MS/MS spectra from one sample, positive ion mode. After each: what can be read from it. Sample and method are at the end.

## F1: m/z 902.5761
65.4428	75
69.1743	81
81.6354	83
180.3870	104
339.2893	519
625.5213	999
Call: Probably PI 38:5, C47H81O13P, as [M+NH4]+. Confidence 0.89.
Assigned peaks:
  339.2893 C21H39O3+
  625.5213 C41H69O4+

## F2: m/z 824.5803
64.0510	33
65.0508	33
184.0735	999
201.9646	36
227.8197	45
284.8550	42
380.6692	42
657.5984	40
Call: Probably PC 38:5;O, C46H82NO9P, as [M+H]+. Confidence 0.80.
Assigned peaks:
  184.0735 C5H15NO4P+

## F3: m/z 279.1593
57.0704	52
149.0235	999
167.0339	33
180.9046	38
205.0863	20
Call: C16H23O4+; most likely C16H22O4 as [M+H]+. No structure assigned. Class: Benzene and substituted derivatives. Confidence 0.77.
Candidates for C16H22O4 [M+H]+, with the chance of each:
  Dibutyl phthalate, CCCCOC(=O)c1ccccc1C(=O)OCCCC: 0.47
  Octyl hydrogen phthalate, CCCCCCCCOC(=O)c1ccccc1C(=O)O: 0.10
  Diisobutyl phthalate, CC(C)COC(=O)c1ccccc1C(=O)OCC(C)C: 0.07
  other: 0.36
Assigned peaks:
  57.0704 C4H9+
  149.0235 C8H5O3+

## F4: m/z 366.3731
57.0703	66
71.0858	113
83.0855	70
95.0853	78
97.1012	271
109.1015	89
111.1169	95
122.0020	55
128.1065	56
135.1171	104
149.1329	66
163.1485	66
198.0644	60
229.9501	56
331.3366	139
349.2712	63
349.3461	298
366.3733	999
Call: A weak lead: FA 24:1 amide, C24H47NO, [M+H]+. Confidence 0.52.
Assigned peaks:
  57.0703 C4H9+
  71.0858 C5H11+
  83.0855 C6H11+
  95.0853 C7H11+
  97.1012 C7H13+
  109.1015 C8H13+
  111.1169 C8H15+
  128.1065 C7H14NO+
  135.1171 C10H15+
  149.1329 C11H17+
  163.1485 C12H19+
  331.3366 C24H43+ (H2O + NH3 lost)
  349.3461 C24H45O+ (NH3 lost)
  366.3733 C24H48NO+ (precursor)

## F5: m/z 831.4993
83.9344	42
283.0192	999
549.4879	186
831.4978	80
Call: C41H77NaO13P+; most likely C41H77O13P as [M+Na]+. No structure assigned. Class: Glycerophospholipids. Confidence 0.81.
Assigned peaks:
  283.0192 C6H13NaO9P+
  831.4978 C41H77NaO13P+ (precursor)

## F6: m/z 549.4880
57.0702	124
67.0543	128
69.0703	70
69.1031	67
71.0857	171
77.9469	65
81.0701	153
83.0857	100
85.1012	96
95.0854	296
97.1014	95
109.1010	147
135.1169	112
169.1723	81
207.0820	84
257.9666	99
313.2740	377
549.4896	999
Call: C35H65O4+; most likely C35H66O5 as [M+H-H2O]+. No structure assigned. Class: Glycerolipids. Confidence 0.76.
Assigned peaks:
  57.0702 C4H9+
  67.0543 C5H7+
  69.0703 C5H9+
  71.0857 C5H11+
  81.0701 C6H9+
  83.0857 C6H11+
  85.1012 C6H13+
  95.0854 C7H11+
  97.1014 C7H13+
  109.1010 C8H13+
  135.1169 C10H15+
  313.2740 C19H37O3+
  549.4896 C35H65O4+ (precursor)

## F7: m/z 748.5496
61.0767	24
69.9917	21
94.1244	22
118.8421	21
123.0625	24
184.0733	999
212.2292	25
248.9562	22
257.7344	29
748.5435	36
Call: Probably PS O-34:1, C40H78NO9P, as [M+H]+. Confidence 0.72.
Assigned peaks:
  184.0733 C5H15NO4P+
  748.5435 C40H79NO9P+ (precursor)

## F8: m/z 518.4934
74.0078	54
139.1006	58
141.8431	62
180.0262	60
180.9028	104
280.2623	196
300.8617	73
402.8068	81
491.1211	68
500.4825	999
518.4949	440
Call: Tentative formulas, best first: C34H64NO2+ 0.77. Neutral losses: H2O to 500.4825.

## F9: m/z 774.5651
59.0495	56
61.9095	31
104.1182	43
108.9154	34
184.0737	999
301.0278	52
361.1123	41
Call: Probably PC 34:2;O, C42H80NO9P, as [M+H]+. Confidence 0.80.
Assigned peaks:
  59.0495 C3H7O+
  184.0737 C5H15NO4P+

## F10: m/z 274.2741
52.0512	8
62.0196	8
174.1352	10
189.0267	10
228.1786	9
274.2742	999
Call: Tentative composition C16H36NO2+.

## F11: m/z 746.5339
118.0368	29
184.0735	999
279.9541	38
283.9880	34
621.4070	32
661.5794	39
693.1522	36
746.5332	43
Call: Probably PC 32:2;O, C40H76NO9P, as [M+H]+. Confidence 0.80.
Assigned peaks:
  184.0735 C5H15NO4P+
  746.5332 C40H77NO9P+ (precursor)

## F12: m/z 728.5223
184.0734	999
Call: C40H75NO8P+; most likely C40H74NO8P as [M+H]+. No structure assigned. Class: Glycerophospholipids. Confidence 0.87.
Assigned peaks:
  184.0734 C5H15NO4P+

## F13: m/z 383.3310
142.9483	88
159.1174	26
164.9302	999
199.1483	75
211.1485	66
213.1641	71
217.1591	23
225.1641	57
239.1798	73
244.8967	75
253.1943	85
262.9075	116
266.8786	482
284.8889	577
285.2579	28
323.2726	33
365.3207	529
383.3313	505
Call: Tentative composition C27H43O+. This ion alone may not settle the call. Much of the strong signal is not assigned to this ion.

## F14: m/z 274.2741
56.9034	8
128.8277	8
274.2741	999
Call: Tentative composition C16H36NO2+. A better scan would help confirm this.

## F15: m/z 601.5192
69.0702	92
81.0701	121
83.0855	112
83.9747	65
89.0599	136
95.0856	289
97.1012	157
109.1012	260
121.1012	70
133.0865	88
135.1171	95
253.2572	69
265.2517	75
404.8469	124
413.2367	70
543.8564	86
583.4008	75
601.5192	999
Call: Tentative composition C39H69O4+.
Assigned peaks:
  69.0702 C5H9+
  81.0701 C6H9+
  83.0855 C6H11+
  95.0856 C7H11+
  97.1012 C7H13+
  109.1012 C8H13+
  121.1012 C9H13+
  135.1171 C10H15+
  265.2517 C18H33O+
  601.5192 C39H69O4+ (precursor)

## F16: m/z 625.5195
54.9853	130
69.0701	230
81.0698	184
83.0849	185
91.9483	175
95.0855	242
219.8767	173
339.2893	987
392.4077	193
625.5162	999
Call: Tentative composition C41H69O4+. Confidence 0.55.
Assigned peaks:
  69.0701 C5H9+
  81.0698 C6H9+
  83.0849 C6H11+
  95.0855 C7H11+
  339.2893 C21H39O3+
  625.5162 C41H69O4+ (precursor)

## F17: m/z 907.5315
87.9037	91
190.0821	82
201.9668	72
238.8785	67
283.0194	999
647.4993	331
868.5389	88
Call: Probably PI 38:5, C47H81O13P, as [M+Na]+. Confidence 0.80.
Assigned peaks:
  283.0194 C6H13NaO9P+

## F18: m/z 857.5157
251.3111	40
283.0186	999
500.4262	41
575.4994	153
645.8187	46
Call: Probably PI 34:2, C43H79O13P, as [M+Na]+. Confidence 0.81.
Assigned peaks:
  283.0186 C6H13NaO9P+
  575.4994 C35H68NaO4+

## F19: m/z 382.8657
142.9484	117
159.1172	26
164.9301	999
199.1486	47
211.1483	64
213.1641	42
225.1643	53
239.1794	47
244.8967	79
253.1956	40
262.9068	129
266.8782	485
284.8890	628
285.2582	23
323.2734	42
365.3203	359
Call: Likely inorganic or metal-containing ion. Confidence 0.80.

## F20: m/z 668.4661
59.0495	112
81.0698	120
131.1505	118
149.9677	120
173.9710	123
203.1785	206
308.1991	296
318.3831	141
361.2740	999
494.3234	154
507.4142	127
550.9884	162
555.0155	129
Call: Probably PE 32:3, C37H68NO8P, as [M+H-H2O]+. Confidence 0.71.
Assigned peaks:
  59.0495 C3H7O+
  81.0698 C6H9+
  173.9710 C5H3O5P+•
  308.1991 C14H31NO4P+
  361.2740 C23H37O3+
  494.3234 C24H49NO7P+

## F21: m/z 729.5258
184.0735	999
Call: Probably PC 32:3, C40H74NO8P, as [M+H]+. The selected precursor is its M+1 isotope peak. Confidence 0.81.

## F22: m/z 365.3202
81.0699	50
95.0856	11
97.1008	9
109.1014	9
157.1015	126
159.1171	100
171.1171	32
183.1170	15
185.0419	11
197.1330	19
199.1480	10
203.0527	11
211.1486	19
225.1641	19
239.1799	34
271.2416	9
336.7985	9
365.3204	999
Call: Tentative composition C27H41+. Confidence 0.78.
Assigned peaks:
  81.0699 C6H9+
  95.0856 C7H11+
  97.1008 C7H13+
  109.1014 C8H13+
  157.1015 C12H13+
  159.1171 C12H15+
  171.1171 C13H15+
  183.1170 C14H15+
  197.1330 C15H17+
  199.1480 C15H19+
  211.1486 C16H19+
  225.1641 C17H21+
  239.1799 C18H23+
  271.2416 C20H31+ (C7H10 lost)
  365.3204 C27H41+ (precursor)

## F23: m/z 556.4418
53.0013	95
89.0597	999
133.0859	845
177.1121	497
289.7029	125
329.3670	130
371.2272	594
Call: Likely Octaethylene glycol monododecyl ether, CCCCCCCCCCCCOCCOCCOCCOCCOCCOCCOCCOCCO or a close isomer (C28H58O9, [M+NH4]+). Class: Organooxygen compounds. Confidence 0.75.
Candidates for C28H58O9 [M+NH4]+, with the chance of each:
  Octaethylene glycol monododecyl ether, CCCCCCCCCCCCOCCOCCOCCOCCOCCOCCOCCOCCO: 0.75
  other: 0.25
Assigned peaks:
  53.0013 C3HO+
  89.0597 C4H9O2+
  133.0859 C6H13O3+
  177.1121 C8H17O4+
  371.2272 C16H35O9+

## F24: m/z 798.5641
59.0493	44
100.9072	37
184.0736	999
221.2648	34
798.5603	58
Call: C44H81NO9P+; most likely C44H80NO9P as [M+H]+. No structure assigned. Class: Glycerophospholipids. Confidence 0.81.
Assigned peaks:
  59.0493 C3H7O+
  184.0736 C5H15NO4P+
  798.5603 C44H81NO9P+ (precursor)

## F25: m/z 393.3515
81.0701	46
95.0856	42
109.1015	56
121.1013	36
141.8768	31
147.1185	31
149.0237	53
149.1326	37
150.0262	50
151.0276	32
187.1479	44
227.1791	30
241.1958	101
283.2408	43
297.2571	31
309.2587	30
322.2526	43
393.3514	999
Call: Tentative composition C29H45+. Confidence 0.70.
Assigned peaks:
  81.0701 C6H9+
  95.0856 C7H11+
  109.1015 C8H13+
  121.1013 C9H13+
  149.1326 C11H17+
  187.1479 C14H19+
  227.1791 C17H23+
  241.1958 C18H25+
  297.2571 C22H33+ (C7H12 lost)
  309.2587 C23H33+ (C6H12 lost)
  393.3514 C29H45+ (precursor)

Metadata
Species: Homo sapiens
Mass spectrometer: Thermo Q Exactive Orbitrap
Study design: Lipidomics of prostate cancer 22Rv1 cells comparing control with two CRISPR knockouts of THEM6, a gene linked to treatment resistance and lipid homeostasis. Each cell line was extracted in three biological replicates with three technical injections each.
Material: prostate cancer cells
Genotype: THEM6 knockout 2 (CRISPR)
Strain: 22Rv1
Extract: butanol-methanol 1:1
Sample: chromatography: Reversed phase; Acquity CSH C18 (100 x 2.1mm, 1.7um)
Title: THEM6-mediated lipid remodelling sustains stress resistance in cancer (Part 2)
